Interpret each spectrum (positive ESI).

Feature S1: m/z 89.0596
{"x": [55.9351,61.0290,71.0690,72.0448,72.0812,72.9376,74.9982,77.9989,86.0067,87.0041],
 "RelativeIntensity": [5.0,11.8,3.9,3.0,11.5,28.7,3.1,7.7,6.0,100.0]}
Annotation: Likely formula C4H8O2 ([M+H]+, ion C4H9O2+). Some main peaks are unassigned, so the spectrum may be mixed. The spectrum may be mixed. RT = 28 s Energy setting: 30.

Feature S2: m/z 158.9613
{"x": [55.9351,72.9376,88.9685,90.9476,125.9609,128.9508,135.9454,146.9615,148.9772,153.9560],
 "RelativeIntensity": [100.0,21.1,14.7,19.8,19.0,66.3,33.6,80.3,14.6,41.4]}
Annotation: Likely inorganic or metal-containing ion. (p = 0.80). RT = 33 s Energy setting: 30.

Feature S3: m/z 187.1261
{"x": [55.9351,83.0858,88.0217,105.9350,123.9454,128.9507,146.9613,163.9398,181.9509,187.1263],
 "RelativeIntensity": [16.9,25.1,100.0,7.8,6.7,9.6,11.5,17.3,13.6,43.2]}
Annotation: Tentatively 3-cyclohexyl-1,1-dimethylthiourea, CN(C)C(=S)NC1CCCCC1 or a related isomer (C9H18N2S, [M+H]+). (p = 0.52). RT = 34 s Energy setting: 30.
Ranked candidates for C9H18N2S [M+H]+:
0.35 3-cyclohexyl-1,1-dimethylthiourea, CN(C)C(=S)NC1CCCCC1
0.65 none of these
Annotated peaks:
187.1263: C9H19N2S+ precursor
88.0217: C3H6NS+ loss of C6H13N
83.0858: C6H11+

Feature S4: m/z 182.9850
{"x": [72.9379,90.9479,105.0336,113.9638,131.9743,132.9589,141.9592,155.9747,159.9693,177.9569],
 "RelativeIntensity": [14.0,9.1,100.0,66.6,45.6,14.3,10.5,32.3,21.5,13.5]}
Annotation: Likely inorganic or metal-containing ion. (p = 0.80). RT = 35 s Energy setting: 30.

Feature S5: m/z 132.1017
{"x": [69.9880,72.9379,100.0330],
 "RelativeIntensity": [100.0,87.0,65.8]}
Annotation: Composition C6H14NO2+; not identified further. Some main peaks are unassigned, so the spectrum may be mixed. RT = 35 s Energy setting: 30.

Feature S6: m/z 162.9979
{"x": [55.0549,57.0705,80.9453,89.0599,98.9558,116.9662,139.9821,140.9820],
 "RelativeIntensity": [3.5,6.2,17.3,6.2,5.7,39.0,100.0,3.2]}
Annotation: Likely inorganic or metal-containing ion. (p = 0.80). RT = 35 s Energy setting: 30.

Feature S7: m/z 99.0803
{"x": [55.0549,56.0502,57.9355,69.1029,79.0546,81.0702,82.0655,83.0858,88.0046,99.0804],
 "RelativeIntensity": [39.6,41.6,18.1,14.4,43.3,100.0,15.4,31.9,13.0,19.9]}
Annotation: Likely formula C6H10O ([M+H]+, ion C6H11O+). The spectrum may be mixed. RT = 38 s Energy setting: 30.

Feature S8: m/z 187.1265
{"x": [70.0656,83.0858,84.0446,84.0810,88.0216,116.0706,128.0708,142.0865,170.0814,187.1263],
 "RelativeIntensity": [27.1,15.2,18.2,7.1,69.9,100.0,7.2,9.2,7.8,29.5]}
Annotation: Composition C9H19N2S+; not identified further. This scan alone may not settle the call. The spectrum may be mixed. RT = 61 s Energy setting: 30.

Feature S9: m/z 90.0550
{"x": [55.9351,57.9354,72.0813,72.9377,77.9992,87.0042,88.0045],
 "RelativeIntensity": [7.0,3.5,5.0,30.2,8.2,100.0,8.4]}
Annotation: Composition C3H8NO2+; not identified further. May be an in-source fragment. Some main peaks are unassigned, so the spectrum may be mixed. RT = 62 s Energy setting: 30.

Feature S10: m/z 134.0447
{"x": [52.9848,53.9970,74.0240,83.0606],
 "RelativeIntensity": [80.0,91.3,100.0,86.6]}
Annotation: Likely formula C4H7NO4 ([M+H]+, ion C4H8NO4+). (p = 0.71). RT = 62 s Energy setting: 30.
Ranked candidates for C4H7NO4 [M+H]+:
0.34 Aspartic acid, NC(CC(=O)O)C(=O)O
0.66 none of these
Annotated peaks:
74.0240: C2H4NO2+ loss of C2H4O2
53.9970: C2NO+ loss of C2H8O3

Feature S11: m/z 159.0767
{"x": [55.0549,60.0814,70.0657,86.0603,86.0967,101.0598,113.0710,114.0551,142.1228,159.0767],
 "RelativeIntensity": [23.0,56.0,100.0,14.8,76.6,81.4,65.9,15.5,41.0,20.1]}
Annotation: Likely formula C6H10N2O3 ([M+H]+, ion C6H11N2O3+). (p = 0.84) The spectrum may be mixed. RT = 64 s Energy setting: 30.
Annotated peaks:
159.0767: C6H11N2O3+ precursor
114.0551: C5H8NO2+ loss of CH3NO
113.0710: C5H9N2O+ loss of CH2O2
101.0598: C5H9O2+ loss of CH2N2O
86.0603: C4H8NO+ loss of C2H3NO2
70.0657: C4H8N+ loss of C2H3NO3
60.0814: C3H10N+ loss of C3HNO3
55.0549: C4H7+

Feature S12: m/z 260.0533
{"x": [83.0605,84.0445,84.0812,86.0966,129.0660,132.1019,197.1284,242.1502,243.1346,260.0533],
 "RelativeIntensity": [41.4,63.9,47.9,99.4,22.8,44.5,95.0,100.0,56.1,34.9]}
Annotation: Composition C8H15KNO6+; not identified further. Another ion of the same compound would help confirm this. Some main peaks are unassigned, so the spectrum may be mixed. RT = 65 s Energy setting: 30.

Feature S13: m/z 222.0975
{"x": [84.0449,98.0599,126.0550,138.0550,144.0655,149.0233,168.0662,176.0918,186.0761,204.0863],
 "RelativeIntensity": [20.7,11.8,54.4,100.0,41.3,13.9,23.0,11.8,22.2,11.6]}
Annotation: Likely N-acetylglucosamine, CC(=O)NC1C(O)OC(CO)C(O)C1O or a close isomer (C8H15NO6, [M+H]+). Class: Organooxygen compounds. (p = 0.74). RT = 66 s Energy setting: 30.
Annotated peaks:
204.0863: C8H14NO5+ loss of H2O
186.0761: C8H12NO4+ loss of 2 H2O
176.0918: C7H14NO4+ loss of CH2O2
168.0662: C8H10NO3+ loss of 3 H2O
144.0655: C6H10NO3+ loss of C2H6O3
138.0550: C7H8NO2+ loss of CH8O4
126.0550: C6H8NO2+ loss of C2H8O4
98.0599: C5H8NO+
84.0449: C4H6NO+

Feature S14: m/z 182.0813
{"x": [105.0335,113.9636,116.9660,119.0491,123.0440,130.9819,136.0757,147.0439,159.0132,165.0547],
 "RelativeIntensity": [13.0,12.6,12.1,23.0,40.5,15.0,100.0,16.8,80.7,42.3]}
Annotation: Likely Tyrosine, NC(Cc1ccc(O)cc1)C(=O)O (C9H11NO3, [M+H]+). Class: Carboxylic acids and derivatives. (p = 0.86). RT = 67 s Energy setting: 30.
Ranked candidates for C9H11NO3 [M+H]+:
0.86 Tyrosine, NC(Cc1ccc(O)cc1)C(=O)O
0.14 none of these
Annotated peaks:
165.0547: C9H9O3+ loss of NH3
147.0439: C9H7O2+ loss of H2O + NH3
136.0757: C8H10NO+ tyrosine immonium
123.0440: C7H7O2+ loss of C2H5NO
119.0491: C8H7O+ loss of CH5NO2
105.0335: C7H5O+ loss of C2H7NO2

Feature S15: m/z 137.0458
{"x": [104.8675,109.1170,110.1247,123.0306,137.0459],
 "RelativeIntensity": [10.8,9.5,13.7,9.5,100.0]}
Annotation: Tentative composition C5H5N4O+. RT = 68 s Energy setting: 30.

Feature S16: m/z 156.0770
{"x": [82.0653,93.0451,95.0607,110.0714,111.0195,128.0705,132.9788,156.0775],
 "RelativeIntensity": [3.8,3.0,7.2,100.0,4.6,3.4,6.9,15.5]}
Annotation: Likely histidine, NC(Cc1c[nH]cn1)C(=O)O (C6H9N3O2, [M+H]+). Class: Carboxylic acids and derivatives. (p = 0.88). RT = 74 s Energy setting: 30.
Ranked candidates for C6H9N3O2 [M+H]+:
0.88 histidine, NC(Cc1c[nH]cn1)C(=O)O
0.12 none of these
Annotated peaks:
156.0775: C6H10N3O2+ precursor
111.0195: C4H3N2O2+ loss of C2H7N
110.0714: C5H8N3+ histidine immonium
95.0607: C5H7N2+ loss of CH3NO2

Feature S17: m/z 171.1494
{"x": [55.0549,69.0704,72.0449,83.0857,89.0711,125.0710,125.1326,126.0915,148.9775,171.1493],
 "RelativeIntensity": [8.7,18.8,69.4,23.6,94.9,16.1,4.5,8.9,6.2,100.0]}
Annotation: [M+H]+ of C9H18N2O; best candidate, uncertain: 3-Cyclohexyl-1,1-dimethylurea, CN(C)C(=O)NC1CCCCC1. (p = 0.54). RT = 75 s Energy setting: 30.
Ranked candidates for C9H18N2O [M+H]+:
0.54 3-Cyclohexyl-1,1-dimethylurea, CN(C)C(=O)NC1CCCCC1
0.46 none of these
Annotated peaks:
171.1493: C9H19N2O+ precursor
126.0915: C7H12NO+ loss of C2H7N
89.0711: C3H9N2O+ loss of C6H10
83.0857: C6H11+ loss of C3H8N2O
72.0449: C3H6NO+ loss of C6H13N
69.0704: C5H9+
55.0549: C4H7+

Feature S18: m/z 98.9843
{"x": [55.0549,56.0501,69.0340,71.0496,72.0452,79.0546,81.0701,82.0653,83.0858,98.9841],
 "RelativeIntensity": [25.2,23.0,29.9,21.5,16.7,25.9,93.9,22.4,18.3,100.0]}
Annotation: Unknown. RT = 76 s Energy setting: 30.

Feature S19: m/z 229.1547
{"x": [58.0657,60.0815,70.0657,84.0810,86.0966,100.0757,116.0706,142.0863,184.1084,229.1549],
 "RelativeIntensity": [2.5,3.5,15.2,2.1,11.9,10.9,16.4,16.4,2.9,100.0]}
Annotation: [M]+ of C11H21N2O3; best candidate, uncertain: Tmap, CC(C(=O)N1CCCC1C(=O)[O-])[N+](C)(C)C. Class: Carboxylic acids and derivatives. (p = 0.62). RT = 78 s Energy setting: 30.
Ranked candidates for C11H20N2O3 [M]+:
0.62 Tmap, CC(C(=O)N1CCCC1C(=O)[O-])[N+](C)(C)C
0.38 none of these
Annotated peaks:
229.1549: C11H21N2O3+ precursor
142.0863: C7H12NO2+ loss of C4H9NO
116.0706: C5H10NO2+
100.0757: C5H10NO+
86.0966: C5H12N+
84.0810: C5H10N+
70.0657: C4H8N+
60.0815: C3H10N+
58.0657: C3H8N+

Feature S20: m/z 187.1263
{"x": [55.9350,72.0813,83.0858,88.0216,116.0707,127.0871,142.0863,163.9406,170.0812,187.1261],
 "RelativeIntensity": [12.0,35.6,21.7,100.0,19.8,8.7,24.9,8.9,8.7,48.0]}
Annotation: Likely formula C9H18N2S ([M+H]+, ion C9H19N2S+). This scan alone may not settle the call. (p = 0.71). RT = 92 s Energy setting: 30.
Ranked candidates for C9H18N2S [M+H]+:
0.32 3-cyclohexyl-1,1-dimethylthiourea, CN(C)C(=S)NC1CCCCC1
0.68 none of these
Annotated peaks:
187.1261: C9H19N2S+ precursor
88.0216: C3H6NS+ loss of C6H13N
83.0858: C6H11+
72.0813: C4H10N+

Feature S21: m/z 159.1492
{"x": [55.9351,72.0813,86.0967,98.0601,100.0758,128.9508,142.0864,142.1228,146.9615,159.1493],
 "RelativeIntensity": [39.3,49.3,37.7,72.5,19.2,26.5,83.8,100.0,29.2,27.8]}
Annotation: Likely formula C8H18N2O ([M+H]+, ion C8H19N2O+). Some main peaks are unassigned, so the spectrum may be mixed. RT = 96 s Energy setting: 30.

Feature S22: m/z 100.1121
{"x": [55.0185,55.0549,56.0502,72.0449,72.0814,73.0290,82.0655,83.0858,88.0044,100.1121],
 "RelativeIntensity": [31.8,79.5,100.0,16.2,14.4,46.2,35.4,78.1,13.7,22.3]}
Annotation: [M+H]+ of C6H13N; best candidate, uncertain: Cyclohexylamine, NC1CCCCC1. Class: Organonitrogen compounds. This scan alone may not settle the call. (p = 0.57) The spectrum may be mixed. RT = 97 s Energy setting: 30.
Ranked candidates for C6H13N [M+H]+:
0.57 Cyclohexylamine, NC1CCCCC1
0.43 none of these
Annotated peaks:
100.1121: C6H14N+ precursor
83.0858: C6H11+ loss of NH3
72.0814: C4H10N+ loss of C2H4
56.0502: C3H6N+ loss of C3H8
55.0549: C4H7+ loss of C2H7N

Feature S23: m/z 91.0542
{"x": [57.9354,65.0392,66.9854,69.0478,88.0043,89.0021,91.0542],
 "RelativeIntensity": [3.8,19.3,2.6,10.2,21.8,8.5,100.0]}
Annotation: Tentative composition C7H7+. RT = 97 s Energy setting: 30.

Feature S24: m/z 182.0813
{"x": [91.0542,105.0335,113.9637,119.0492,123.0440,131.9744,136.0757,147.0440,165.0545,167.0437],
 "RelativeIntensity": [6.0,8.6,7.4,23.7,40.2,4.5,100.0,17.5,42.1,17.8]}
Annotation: Likely Tyrosine, NC(Cc1ccc(O)cc1)C(=O)O or a close isomer (C9H11NO3, [M+H]+). Class: Carboxylic acids and derivatives. (p = 0.71). RT = 98 s Energy setting: 30.
Ranked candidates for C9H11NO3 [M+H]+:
0.44 Tyrosine, NC(Cc1ccc(O)cc1)C(=O)O
0.56 none of these
Annotated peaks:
165.0545: C9H9O3+ loss of NH3
147.0440: C9H7O2+ loss of H2O + NH3
136.0757: C8H10NO+ loss of CH2O2
123.0440: C7H7O2+ loss of C2H5NO
119.0492: C8H7O+ loss of CH5NO2
105.0335: C7H5O+ loss of C2H7NO2
91.0542: C7H7+ loss of C2H5NO3

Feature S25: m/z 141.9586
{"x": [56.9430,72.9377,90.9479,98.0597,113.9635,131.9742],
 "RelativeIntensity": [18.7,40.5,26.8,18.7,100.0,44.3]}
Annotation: Likely inorganic or metal-containing ion. (p = 0.80) The spectrum may be mixed. RT = 99 s Energy setting: 30.

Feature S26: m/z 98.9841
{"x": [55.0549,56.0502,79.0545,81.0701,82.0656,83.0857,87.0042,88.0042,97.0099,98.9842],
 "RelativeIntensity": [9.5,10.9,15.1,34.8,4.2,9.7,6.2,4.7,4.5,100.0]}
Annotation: Composition C2H4KO2+; not identified further. May be an in-source fragment. The spectrum may be mixed. RT = 99 s Energy setting: 30.

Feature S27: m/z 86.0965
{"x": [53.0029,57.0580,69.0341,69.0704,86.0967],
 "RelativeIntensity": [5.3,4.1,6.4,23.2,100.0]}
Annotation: Likely formula C5H11N ([M+H]+, ion C5H12N+). (p = 0.88). RT = 100 s Energy setting: 30.
Ranked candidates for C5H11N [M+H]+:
0.22 Piperidine, C1CCNCC1
0.14 pentan-2-imine, CCCC(C)=N
0.05 2-methylbutan-1-imine, CCC(C)C=N
0.03 2-Methylpyrrolidine, CC1CCCN1
0.56 none of these
Annotated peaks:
86.0967: C5H12N+ precursor
69.0704: C5H9+ loss of NH3

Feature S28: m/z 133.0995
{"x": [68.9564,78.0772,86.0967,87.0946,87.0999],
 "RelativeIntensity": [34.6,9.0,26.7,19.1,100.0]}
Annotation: No confident match or formula. The spectrum may be mixed. RT = 102 s Energy setting: 30.

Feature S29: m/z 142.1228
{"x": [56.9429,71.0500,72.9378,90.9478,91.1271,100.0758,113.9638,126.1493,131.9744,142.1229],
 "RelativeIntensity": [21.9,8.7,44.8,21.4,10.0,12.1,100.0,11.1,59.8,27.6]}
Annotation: Tentative composition C8H16NO+. May be an in-source fragment. Some main peaks are unassigned, so the spectrum may be mixed. The spectrum may be mixed. RT = 102 s Energy setting: 30.

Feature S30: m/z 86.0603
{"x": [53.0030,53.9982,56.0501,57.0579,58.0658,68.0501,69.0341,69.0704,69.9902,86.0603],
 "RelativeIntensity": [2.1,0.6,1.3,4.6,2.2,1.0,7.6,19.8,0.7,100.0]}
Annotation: Likely formula C4H7NO ([M+H]+, ion C4H8NO+). The spectrum may be mixed. RT = 103 s Energy setting: 30.

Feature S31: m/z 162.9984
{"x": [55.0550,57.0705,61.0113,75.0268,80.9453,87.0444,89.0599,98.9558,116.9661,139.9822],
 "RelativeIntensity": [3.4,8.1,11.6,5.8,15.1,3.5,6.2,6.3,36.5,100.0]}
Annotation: Likely inorganic or metal-containing ion. (p = 0.80) The spectrum may be mixed. RT = 103 s Energy setting: 30.

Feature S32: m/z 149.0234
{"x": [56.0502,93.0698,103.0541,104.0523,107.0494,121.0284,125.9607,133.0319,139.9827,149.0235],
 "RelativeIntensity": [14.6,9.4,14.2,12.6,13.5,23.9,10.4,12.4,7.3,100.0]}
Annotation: Tentative composition C8H5O3+. RT = 104 s Energy setting: 30.

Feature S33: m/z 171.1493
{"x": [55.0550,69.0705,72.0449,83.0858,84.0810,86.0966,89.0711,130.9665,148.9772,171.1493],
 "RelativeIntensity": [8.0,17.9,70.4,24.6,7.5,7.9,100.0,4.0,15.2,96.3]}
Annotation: Likely formula C9H18N2O ([M+H]+, ion C9H19N2O+). (p = 0.88). RT = 106 s Energy setting: 30.
Ranked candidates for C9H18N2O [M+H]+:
0.27 3-Cyclohexyl-1,1-dimethylurea, CN(C)C(=O)NC1CCCCC1
0.73 none of these
Annotated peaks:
171.1493: C9H19N2O+ precursor
89.0711: C3H9N2O+ loss of C6H10
86.0966: C5H12N+ loss of C4H7NO
84.0810: C5H10N+ loss of C4H9NO
83.0858: C6H11+ loss of C3H8N2O
72.0449: C3H6NO+ loss of C6H13N
69.0705: C5H9+
55.0550: C4H7+

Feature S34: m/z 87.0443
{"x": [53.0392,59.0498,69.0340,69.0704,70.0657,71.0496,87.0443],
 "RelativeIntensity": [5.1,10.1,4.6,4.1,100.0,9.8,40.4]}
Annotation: Low-mass fragments fit 71.0496 C4H7O+, 59.0498 C3H7O+, 53.0392 C4H5+. The spectrum may be mixed. RT = 106 s Energy setting: 30.

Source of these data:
Instrument: Thermo Scientific Q Exactive Plus
Repository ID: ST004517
